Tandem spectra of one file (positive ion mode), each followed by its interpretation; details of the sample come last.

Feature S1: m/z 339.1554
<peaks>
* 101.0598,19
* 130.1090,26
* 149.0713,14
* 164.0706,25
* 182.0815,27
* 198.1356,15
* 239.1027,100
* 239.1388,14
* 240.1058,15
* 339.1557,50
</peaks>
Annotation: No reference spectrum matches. Formula: undetermined. Losses from the precursor: C2H8NO4P to 198.1356. Fragments with one fitting formula: 101.0598 C5H9O2+. Elutes at 118 s.

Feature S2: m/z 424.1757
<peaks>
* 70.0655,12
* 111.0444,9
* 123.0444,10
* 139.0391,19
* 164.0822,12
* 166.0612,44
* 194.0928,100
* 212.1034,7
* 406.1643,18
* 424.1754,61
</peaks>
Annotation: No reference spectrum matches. Formula: undetermined. Losses from the precursor: H2O to 406.1643. Fragments with one fitting formula: 139.0391 C7H7O3+, 123.0444 C7H7O2+, 111.0444 C6H7O2+, 70.0655 C4H8N+. Elutes at 119 s.

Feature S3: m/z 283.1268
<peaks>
* 113.0821,12
* 130.1090,13
* 140.0685,100 (C5H11NNaO2+)
* 140.1438,7 (C9H18N+)
* 145.0763,6 (C9H9N2+)
* 166.0474,16 (C6H9NNaO3+)
* 166.0865,6 (C9H12NO2+)
* 224.1284,11
* 269.0770,8
* 283.1271,79 (C11H20N2NaO5+ (precursor))
</peaks>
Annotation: Ion formula probably C11H20N2NaO5+. Class: Carboxylic acids and derivatives. Estimated probability 0.63. Elutes at 120 s.

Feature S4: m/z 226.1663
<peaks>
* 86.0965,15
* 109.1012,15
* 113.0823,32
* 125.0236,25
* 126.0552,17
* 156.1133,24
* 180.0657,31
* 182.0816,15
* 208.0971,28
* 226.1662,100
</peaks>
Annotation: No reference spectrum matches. Formula: undetermined. Fragments with one fitting formula: 156.1133 C7H14N3O+, 113.0823 C4H9N4+. Elutes at 123 s.

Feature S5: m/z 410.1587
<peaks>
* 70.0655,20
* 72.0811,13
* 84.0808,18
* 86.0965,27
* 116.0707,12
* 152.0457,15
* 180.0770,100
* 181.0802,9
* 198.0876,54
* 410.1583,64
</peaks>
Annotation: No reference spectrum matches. Tentative formulas, best first: C15H28N3O8S+ (score 0.10, explains 93%). Fragments with one fitting formula: 152.0457 C6H6N3O2+, 116.0707 C5H10NO2+, 86.0965 C5H12N+, 84.0808 C5H10N+, 72.0811 C4H10N+, 70.0655 C4H8N+. Possible markers: 86.0965 (leucine or isoleucine immonium), 84.0808 (lysine or pipecolate immonium), 70.0655 (proline immonium). Elutes at 126 s.

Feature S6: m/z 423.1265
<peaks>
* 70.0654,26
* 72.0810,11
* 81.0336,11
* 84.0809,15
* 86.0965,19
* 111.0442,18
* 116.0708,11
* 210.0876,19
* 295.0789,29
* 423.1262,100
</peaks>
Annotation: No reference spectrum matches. Formula: undetermined. Fragments with one fitting formula: 116.0708 C5H10NO2+, 111.0442 C6H7O2+, 86.0965 C5H12N+, 84.0809 C5H10N+, 81.0336 C5H5O+, 72.0810 C4H10N+, 70.0654 C4H8N+. Possible markers: 86.0965 (leucine or isoleucine immonium), 84.0809 (lysine or pipecolate immonium), 70.0654 (proline immonium). Elutes at 127 s.

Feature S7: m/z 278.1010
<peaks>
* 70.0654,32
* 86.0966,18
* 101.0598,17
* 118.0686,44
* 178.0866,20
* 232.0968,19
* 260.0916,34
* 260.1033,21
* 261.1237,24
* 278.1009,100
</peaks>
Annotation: Ion formula probably C12H17NNaO5+. Another ion of the same compound would help confirm this. Elutes at 128 s.

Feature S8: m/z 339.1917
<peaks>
* 96.0444,9 (C5H6NO+)
* 113.0823,13
* 164.0708,11 (C9H10NO2+)
* 182.0816,9 (C9H12NO3+)
* 184.1196,21
* 239.1391,12 (C12H19N2O3+)
* 293.1858,10 (C16H25N2O3+ loss of CH2O2)
* 321.1809,8 (C17H25N2O4+ loss of H2O)
* 323.1602,10 (C16H23N2O5+ loss of CH4)
* 339.1915,100 (C17H27N2O5+ (precursor))
</peaks>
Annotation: Ion formula probably C17H27N2O5+. This scan alone may not settle the call. Estimated probability 0.78. Elutes at 130 s.

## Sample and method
Sample origin: Homo sapiens
Acquired on: Q Exactive
Material: stool
Method: positive mode, Q Exactive
Clinical group: schizophrenia
Title: Schizophrenia and aging study
